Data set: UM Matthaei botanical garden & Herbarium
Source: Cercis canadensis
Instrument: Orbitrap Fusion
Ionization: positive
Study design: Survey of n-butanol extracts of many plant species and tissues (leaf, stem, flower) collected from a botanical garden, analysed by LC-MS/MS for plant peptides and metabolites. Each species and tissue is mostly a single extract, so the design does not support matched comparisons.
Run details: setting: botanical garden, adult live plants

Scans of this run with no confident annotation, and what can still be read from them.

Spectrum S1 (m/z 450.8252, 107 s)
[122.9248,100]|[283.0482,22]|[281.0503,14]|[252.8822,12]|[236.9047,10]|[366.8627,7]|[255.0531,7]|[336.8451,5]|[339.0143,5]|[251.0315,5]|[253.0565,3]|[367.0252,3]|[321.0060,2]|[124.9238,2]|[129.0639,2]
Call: Reads as inorganic or metal-containing ion.

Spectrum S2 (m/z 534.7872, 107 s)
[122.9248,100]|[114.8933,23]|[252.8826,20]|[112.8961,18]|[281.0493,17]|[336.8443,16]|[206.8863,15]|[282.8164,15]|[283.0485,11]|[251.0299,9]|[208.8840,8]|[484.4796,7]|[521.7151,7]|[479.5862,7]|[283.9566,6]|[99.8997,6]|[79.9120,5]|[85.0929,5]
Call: Reads as inorganic or metal-containing ion.

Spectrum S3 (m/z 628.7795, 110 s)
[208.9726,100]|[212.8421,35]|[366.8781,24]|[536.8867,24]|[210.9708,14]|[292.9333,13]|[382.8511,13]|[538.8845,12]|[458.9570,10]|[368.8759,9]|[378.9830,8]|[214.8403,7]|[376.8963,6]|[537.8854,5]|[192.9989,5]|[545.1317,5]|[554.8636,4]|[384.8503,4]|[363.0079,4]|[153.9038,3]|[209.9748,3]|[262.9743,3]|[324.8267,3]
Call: Reads as inorganic or metal-containing ion.
